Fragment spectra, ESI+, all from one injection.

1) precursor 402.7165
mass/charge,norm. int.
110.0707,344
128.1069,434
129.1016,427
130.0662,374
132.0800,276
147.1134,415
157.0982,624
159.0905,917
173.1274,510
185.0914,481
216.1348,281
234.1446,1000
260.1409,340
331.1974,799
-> Small ions: 128.1069 C7H14NO+, 110.0707 C5H8N3+. Retention time: 201 s.

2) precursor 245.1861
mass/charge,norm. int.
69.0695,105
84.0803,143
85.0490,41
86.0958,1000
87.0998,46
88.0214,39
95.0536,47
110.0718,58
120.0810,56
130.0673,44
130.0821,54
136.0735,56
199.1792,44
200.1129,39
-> Likely formula C12H24N2O3 ([M+H]+, ion C12H25N2O3+). A better scan would help confirm this. Estimated probability 0.92. Retention time: 197 s.

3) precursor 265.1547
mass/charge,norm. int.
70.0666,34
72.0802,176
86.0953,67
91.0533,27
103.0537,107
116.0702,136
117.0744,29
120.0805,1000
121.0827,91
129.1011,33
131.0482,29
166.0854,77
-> Likely formula C14H20N2O3 ([M+H]+, ion C14H21N2O3+). Estimated probability 0.97. Retention time: 200 s.
Ranked candidates for C14H20N2O3 [M+H]+: Valylphenylalanine, CC(C)C(N)C(=O)NC(Cc1ccccc1)C(=O)O, p=0.10 | something else, p=0.90

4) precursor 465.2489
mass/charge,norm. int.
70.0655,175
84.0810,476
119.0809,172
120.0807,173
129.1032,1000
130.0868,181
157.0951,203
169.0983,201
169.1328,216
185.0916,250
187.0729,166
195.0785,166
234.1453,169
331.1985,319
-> Small ions: 130.0868 C6H12NO2+, 84.0810 C5H10N+, 70.0655 C4H8N+. Retention time: 193 s.

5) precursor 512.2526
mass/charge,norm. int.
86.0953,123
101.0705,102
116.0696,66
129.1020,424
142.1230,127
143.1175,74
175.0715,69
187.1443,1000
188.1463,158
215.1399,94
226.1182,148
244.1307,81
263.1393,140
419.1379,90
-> Small ions: 142.1230 C8H16NO+, 129.1020 C6H13N2O+, 101.0705 C4H9N2O+. Retention time: 210 s.

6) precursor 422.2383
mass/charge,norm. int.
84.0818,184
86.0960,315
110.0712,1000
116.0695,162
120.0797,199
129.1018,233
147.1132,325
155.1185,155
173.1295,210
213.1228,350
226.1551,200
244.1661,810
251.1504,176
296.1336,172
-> Small ions: 147.1132 C6H15N2O2+, 110.0712 C5H8N3+, 86.0960 C5H12N+. Retention time: 209 s.

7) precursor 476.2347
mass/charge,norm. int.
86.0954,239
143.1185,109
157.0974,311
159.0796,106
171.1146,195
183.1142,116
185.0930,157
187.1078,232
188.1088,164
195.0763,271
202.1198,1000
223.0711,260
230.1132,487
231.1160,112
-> Likely formula C19H33N5O9 ([M+H]+, ion C19H34N5O9+). A better scan would help confirm this. Estimated probability 0.91. Retention time: 194 s.

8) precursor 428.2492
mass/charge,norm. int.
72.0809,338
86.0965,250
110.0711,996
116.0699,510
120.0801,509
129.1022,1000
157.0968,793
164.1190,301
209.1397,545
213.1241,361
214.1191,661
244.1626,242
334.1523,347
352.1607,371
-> Best ion formula, uncertain: C19H34N5O6+. A better scan would help confirm this. Estimated probability 0.67. Retention time: 206 s.

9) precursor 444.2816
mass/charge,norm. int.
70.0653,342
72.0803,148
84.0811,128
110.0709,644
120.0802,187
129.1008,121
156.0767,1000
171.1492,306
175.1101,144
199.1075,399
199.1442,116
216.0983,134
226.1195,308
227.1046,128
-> Likely formula C20H37N5O6 ([M+H]+, ion C20H38N5O6+). Likely class: Polypeptides. A better scan would help confirm this. Estimated probability 0.88. Retention time: 202 s.
Ranked candidates for C20H37N5O6 [M+H]+: CC(NC(=O)C(NC(=O)C(N)C(C)C)C(C)C)C(=O)NCC(=O)NC(C(=O)O)C(C)C (in silico), p=0.17 | something else, p=0.83

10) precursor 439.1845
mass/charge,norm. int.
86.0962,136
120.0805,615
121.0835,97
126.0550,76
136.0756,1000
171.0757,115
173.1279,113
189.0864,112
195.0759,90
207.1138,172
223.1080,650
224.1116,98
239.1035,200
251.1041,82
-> Best ion formula, uncertain: C19H27N4O8+. Estimated probability 0.69. Retention time: 190 s.
Ranked candidates for C19H26N4O8 [M+H]+: NC(CCC(=O)O)C(=O)NC(CO)C(=O)NC(Cc1ccccc1)C(=O)NCC(=O)O (in silico), p=0.17 | something else, p=0.83

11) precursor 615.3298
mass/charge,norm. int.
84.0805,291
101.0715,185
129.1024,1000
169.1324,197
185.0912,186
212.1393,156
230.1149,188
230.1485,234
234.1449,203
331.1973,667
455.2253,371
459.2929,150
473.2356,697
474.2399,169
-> Small ions: 129.1024 C6H13N2O+, 101.0715 C4H9N2O+, 84.0805 C5H10N+. Retention time: 189 s.

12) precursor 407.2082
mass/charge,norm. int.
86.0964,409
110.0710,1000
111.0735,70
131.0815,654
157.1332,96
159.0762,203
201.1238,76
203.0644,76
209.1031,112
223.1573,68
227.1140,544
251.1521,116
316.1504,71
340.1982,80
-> Candidate ion formulas, none certain: C23H27N4O3+ (score 0.55, explains 79%). If right, neutral C23H26N4O3, [M+H]+. Under C23H27N4O3+: fragment formulas: 227.1140 C9H15N4O3+, 131.0815 C5H11N2O2+, 110.0710 C5H8N3+. Retention time: 215 s.

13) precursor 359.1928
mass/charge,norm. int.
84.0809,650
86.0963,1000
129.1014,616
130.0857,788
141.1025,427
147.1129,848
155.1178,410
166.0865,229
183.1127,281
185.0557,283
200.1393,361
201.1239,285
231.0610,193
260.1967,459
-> Likely formula C15H26N4O6 ([M+H]+, ion C15H27N4O6+). A better scan would help confirm this. Estimated probability 0.87. Retention time: 197 s.

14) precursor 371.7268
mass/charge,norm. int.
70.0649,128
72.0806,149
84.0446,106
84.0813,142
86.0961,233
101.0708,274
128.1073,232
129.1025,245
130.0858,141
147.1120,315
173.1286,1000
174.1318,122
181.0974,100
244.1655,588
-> Small ions: 129.1025 C6H13N2O+, 101.0708 C4H9N2O+, 86.0961 C5H12N+. Retention time: 192 s.

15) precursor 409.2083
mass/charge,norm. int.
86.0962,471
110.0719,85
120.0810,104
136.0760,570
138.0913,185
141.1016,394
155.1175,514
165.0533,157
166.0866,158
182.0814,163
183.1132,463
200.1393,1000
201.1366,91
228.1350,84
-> Tentatively Asn-Leu-Tyr, CC(C)CC(NC(=O)C(N)CC(N)=O)C(=O)NC(Cc1ccc(O)cc1)C(=O)O or a related isomer (C19H28N4O6, [M+H]+). Likely class: Polypeptides. Estimated probability 0.52. Retention time: 204 s.
Ranked candidates for C19H28N4O6 [M+H]+: Asn-Leu-Tyr, CC(C)CC(NC(=O)C(N)CC(N)=O)C(=O)NC(Cc1ccc(O)cc1)C(=O)O, p=0.42 | Asn-Ile-Tyr, CCC(C)C(NC(=O)C(N)CC(N)=O)C(=O)NC(Cc1ccc(O)cc1)C(=O)O, p=0.10 | something else, p=0.48

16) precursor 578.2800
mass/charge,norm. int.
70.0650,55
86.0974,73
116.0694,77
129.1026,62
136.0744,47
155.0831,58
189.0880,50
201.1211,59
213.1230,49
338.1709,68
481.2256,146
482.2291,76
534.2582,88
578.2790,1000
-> Likely formula C27H39N5O9 ([M+H]+, ion C27H40N5O9+). A better scan would help confirm this. Estimated probability 0.84. Retention time: 208 s.
Ranked candidates for C27H39N5O9 [M+H]+: CC(C)CC(NC(=O)C(Cc1ccccc1)NC(=O)C(N)CC(=O)O)C(=O)N1CCCC1C(=O)NC(CO)C(=O)O (in silico), p=0.09 | CCC(C)C(NC(=O)C(Cc1ccccc1)NC(=O)C(N)CC(=O)O)C(=O)N1CCCC1C(=O)NC(CO)C(=O)O (in silico), p=0.06 | something else, p=0.85

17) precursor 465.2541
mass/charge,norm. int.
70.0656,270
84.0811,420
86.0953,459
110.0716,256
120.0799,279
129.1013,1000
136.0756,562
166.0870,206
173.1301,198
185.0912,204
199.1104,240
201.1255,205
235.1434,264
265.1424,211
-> Small ions: 136.0756 C8H10NO+, 84.0811 C5H10N+, 70.0656 C4H8N+. Retention time: 196 s.

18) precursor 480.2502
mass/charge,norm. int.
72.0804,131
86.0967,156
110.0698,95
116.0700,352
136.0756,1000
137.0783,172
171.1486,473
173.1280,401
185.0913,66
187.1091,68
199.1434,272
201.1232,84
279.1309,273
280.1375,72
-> Small ions: 136.0756 C8H10NO+, 116.0700 C5H10NO2+, 86.0967 C5H12N+. Retention time: 210 s.

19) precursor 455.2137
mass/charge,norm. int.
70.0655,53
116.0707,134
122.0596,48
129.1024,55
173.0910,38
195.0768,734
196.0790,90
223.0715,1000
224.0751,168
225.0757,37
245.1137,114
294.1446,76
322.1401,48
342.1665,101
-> Small ions: 129.1024 C6H13N2O+, 116.0707 C5H10NO2+, 70.0655 C4H8N+. Retention time: 191 s.

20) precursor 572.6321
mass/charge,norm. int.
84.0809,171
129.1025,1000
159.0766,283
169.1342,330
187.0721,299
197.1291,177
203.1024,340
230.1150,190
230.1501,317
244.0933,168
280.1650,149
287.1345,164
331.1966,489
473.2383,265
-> Small ions: 169.1342 C9H17N2O+, 159.0766 C6H11N2O3+, 129.1025 C6H13N2O+. Retention time: 194 s.

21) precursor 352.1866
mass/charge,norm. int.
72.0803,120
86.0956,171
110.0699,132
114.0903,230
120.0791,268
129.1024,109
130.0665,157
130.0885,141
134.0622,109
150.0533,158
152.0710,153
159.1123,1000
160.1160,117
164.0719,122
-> Likely formula C17H25N3O5 ([M+H]+, ion C17H26N3O5+). Estimated probability 0.75. Retention time: 214 s.
Ranked candidates for C17H25N3O5 [M+H]+: Ser-Val-Phe, CC(C)C(NC(=O)C(N)CO)C(=O)NC(Cc1ccccc1)C(=O)O, p=0.16 | CC(C)C(NC(=O)C(O)CN)C(=O)NC(Cc1ccccc1)C(=O)O, p=0.13 | something else, p=0.71

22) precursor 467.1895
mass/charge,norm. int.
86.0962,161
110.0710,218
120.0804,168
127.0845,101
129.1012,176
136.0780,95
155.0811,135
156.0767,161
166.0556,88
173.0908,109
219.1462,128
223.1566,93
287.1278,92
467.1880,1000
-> Small ions: 120.0804 C8H10N+, 110.0710 C5H8N3+, 86.0962 C5H12N+. Retention time: 198 s.

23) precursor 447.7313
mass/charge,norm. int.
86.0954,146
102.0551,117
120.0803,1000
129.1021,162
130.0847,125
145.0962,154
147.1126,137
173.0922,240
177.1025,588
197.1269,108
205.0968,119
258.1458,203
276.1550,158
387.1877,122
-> Small ions: 173.0922 C7H13N2O3+, 129.1021 C6H13N2O+, 120.0803 C8H10N+. Retention time: 212 s.

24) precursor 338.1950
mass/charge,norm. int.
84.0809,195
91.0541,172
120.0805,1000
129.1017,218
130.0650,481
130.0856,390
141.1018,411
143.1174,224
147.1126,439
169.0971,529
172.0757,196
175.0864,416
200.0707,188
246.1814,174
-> Small ions: 147.1126 C6H15N2O2+, 130.0650 C9H8N+, 120.0805 C8H10N+. Retention time: 205 s.

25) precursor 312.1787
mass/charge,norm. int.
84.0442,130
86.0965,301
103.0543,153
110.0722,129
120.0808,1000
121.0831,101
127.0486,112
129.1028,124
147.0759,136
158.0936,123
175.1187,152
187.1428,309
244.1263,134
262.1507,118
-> Small ions: 120.0808 C8H10N+, 103.0543 C8H7+, 86.0965 C5H12N+. Retention time: 203 s.

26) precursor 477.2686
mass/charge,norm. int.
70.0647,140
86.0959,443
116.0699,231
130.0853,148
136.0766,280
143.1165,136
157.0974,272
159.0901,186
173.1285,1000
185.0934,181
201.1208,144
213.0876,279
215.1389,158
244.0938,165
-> Best ion formula, uncertain: C24H37N4O6+. A better scan would help confirm this. Estimated probability 0.54. Retention time: 213 s.

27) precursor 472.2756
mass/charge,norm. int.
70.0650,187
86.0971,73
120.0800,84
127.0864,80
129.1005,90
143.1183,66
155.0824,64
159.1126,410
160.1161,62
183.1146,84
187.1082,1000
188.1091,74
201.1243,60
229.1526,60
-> Fragments: 187.1082 C8H15N2O3+, 159.1126 C7H15N2O2+. Best ion formula, uncertain: C21H38N5O7+. Estimated probability 0.53. Retention time: 201 s.

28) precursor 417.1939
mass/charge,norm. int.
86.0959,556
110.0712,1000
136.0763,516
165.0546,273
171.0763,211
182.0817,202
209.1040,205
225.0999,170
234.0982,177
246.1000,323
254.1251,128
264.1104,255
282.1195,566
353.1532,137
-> Small ions: 136.0763 C8H10NO+, 110.0712 C5H8N3+, 86.0959 C5H12N+. Retention time: 188 s.

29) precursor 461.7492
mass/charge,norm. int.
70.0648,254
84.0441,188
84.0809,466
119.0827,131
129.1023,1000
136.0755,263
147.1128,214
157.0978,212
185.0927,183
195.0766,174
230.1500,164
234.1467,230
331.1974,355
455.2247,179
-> Small ions: 136.0755 C8H10NO+, 129.1023 C6H13N2O+, 84.0809 C5H10N+. Retention time: 190 s.

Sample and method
Organism or sample type: Acinonyx jubatus
Acquired on: maXis
Treatment: diet change to new meat diet
Health: healthy
Material: feces
Method: C18 positive ESI maXis
Dataset: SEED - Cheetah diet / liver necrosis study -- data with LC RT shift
